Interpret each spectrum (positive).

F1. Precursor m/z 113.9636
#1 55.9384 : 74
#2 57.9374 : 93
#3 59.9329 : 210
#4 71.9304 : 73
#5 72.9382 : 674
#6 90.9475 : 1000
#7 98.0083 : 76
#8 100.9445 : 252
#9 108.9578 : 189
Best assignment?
Likely inorganic or metal-containing ion. RT = 13.3 min

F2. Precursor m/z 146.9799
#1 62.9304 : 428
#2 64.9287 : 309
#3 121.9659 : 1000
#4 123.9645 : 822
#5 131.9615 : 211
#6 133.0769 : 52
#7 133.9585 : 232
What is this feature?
Likely inorganic or metal-containing ion. RT = 13.1 min

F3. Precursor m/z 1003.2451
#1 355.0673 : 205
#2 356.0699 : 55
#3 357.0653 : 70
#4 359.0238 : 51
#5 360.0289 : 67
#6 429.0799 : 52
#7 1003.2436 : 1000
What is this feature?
Likely siloxane background ion. RT = 11.9 min

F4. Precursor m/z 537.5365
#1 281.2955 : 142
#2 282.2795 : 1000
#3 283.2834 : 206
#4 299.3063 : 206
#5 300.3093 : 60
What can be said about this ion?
Tentatively N-[2-(hexadecanoylamino)ethyl]hexadecanamide, CCCCCCCCCCCCCCCC(=O)NCCNC(=O)CCCCCCCCCCCCCCC or a related isomer (C34H68N2O2, [M+H]+). Likely class: Fatty Acyls. RT = 11.9 min.
Peaks: 299.3063 C18H39N2O+; 282.2795 C18H36NO+; 281.2955 C18H37N2+
Ranked candidates for C34H68N2O2 [M+H]+: N-[2-(hexadecanoylamino)ethyl]hexadecanamide, CCCCCCCCCCCCCCCC(=O)NCCNC(=O)CCCCCCCCCCCCCCC, p=68%; none of these, p=32%

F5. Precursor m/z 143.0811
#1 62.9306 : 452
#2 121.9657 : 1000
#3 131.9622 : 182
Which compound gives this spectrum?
Tentative composition C6H11N2O2+. Much of the strong signal is not assigned to this ion. RT = 13.1 min

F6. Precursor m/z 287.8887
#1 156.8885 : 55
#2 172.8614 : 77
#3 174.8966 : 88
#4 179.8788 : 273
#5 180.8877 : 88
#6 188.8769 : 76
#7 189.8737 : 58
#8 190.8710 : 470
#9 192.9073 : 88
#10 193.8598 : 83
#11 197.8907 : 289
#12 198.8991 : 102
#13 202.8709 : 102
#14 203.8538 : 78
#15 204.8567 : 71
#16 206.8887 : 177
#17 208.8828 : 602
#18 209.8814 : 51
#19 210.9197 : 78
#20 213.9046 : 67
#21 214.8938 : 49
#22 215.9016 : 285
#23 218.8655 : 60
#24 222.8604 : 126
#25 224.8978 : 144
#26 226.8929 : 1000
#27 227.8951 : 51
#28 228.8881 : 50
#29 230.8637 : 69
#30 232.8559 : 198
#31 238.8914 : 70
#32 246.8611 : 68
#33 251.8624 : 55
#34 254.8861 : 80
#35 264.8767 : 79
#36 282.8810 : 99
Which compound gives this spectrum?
Likely inorganic or metal-containing ion. RT = 13.4 min

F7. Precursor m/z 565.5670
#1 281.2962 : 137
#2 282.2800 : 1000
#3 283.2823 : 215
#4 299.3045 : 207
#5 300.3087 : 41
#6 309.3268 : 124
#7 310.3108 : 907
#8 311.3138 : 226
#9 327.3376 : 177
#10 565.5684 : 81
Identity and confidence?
Tentatively N-[2-(hexadecanoylamino)ethyl]octadecanamide, CCCCCCCCCCCCCCCCCC(=O)NCCNC(=O)CCCCCCCCCCCCCCC or a related isomer (C36H72N2O2, [M+H]+). Likely class: Fatty Acyls. RT = 13.1 min.
Peaks: 565.5684 C36H73N2O2+ (precursor); 327.3376 C20H43N2O+; 310.3108 C20H40NO+; 309.3268 C20H41N2+; 299.3045 C18H39N2O+; 282.2800 C18H36NO+; 281.2962 C18H37N2+
Ranked candidates for C36H72N2O2 [M+H]+: N-[2-(hexadecanoylamino)ethyl]octadecanamide, CCCCCCCCCCCCCCCCCC(=O)NCCNC(=O)CCCCCCCCCCCCCCC, p=63%; none of these, p=37%

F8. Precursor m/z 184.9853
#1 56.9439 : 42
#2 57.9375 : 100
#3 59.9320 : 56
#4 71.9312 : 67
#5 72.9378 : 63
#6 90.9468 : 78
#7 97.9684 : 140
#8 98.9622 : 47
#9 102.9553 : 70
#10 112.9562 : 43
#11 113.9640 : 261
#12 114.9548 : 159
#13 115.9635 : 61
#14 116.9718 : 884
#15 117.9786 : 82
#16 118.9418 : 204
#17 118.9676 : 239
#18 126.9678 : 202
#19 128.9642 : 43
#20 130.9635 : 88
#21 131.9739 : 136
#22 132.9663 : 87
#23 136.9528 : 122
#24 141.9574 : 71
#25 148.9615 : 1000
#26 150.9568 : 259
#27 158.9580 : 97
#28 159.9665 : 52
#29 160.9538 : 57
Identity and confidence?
Likely inorganic or metal-containing ion. RT = 13.3 min

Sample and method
MS platform: maXis
Study design: Untargeted LC-MS/MS metabolomics of commercial tea products (green, black, white, oolong, pu'er, matcha), comparing tea brewed in hot water for different times with ethanol-extracted dry tea leaves. Designed as a food metabolomics class project.
Run type: blank
Method: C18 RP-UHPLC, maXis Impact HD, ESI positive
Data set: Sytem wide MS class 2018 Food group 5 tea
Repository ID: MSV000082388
